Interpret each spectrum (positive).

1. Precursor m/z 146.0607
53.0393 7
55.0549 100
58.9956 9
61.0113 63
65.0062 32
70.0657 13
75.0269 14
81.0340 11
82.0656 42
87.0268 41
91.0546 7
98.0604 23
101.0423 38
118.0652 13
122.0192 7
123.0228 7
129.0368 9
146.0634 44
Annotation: Ion C6H12NOS+, likely [M+H]+ of C6H11NOS; structure open. Estimated probability 0.70. It comes off at 11.6 min.

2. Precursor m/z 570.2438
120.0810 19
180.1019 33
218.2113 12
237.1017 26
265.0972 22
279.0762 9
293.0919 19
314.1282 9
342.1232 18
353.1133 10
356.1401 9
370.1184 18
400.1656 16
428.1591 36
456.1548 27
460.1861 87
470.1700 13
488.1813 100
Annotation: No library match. Formula candidates: C29H36N3O9+, score 0.17. By mass alone: 120.0810 C8H10N+. Commonly read as 120.0810 (phenylalanine immonium), though other structures fit. It comes off at 11.6 min.

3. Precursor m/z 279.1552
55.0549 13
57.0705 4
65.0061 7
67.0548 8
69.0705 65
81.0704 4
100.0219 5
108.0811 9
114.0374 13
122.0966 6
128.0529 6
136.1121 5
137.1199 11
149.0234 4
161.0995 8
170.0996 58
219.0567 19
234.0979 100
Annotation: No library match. Formula candidates: C12H27N2OS2+, score 0.31. Mass differences fit C2H7N to 234.0979. By mass alone: 69.0705 C5H9+, 67.0548 C5H7+, 55.0549 C4H7+. It comes off at 11.6 min.

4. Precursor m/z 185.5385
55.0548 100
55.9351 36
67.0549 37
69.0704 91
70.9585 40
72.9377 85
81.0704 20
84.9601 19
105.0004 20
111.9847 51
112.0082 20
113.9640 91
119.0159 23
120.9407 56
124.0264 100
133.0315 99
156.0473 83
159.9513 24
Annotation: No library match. No formula scored well. It comes off at 11.7 min.

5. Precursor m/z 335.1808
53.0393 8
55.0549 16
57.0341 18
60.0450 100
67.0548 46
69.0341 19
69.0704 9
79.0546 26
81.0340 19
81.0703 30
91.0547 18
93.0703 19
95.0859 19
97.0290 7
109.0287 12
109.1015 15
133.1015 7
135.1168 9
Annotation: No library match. Formula candidates: C14H27N2O7+, score 0.69. By mass alone: 81.0703 C6H9+, 67.0548 C5H7+, 60.0450 C2H6NO+. It comes off at 11.7 min.

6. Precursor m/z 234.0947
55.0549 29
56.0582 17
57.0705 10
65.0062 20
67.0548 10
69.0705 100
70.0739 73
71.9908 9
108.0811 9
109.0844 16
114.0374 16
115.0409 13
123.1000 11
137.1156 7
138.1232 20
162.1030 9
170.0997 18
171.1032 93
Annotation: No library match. No formula scored well. By mass alone: 69.0705 C5H9+, 67.0548 C5H7+, 55.0549 C4H7+. It comes off at 11.7 min.

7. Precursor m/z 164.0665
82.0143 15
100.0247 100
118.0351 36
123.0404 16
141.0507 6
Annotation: Likely magnesium adduct ion: MgC6H10N3O+. Estimated probability 0.56. It comes off at 11.7 min.

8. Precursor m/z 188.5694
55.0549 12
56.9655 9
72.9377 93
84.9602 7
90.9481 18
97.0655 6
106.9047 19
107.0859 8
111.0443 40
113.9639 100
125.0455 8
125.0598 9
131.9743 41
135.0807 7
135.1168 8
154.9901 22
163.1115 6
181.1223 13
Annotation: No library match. No formula scored well. It comes off at 11.7 min.

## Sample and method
Source: Arabidopsis thaliana
Instrument: Q Exactive
Treatment: wounding
Extract: methanol-water (1:1)
Material: leaves
Genotype: wild type (Col)
Setting: far-red enriched light
Time: 6 h after wounding
Method: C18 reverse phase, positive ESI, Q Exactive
Title: Athaliana WT mutant 0-6h positive mode
Accession: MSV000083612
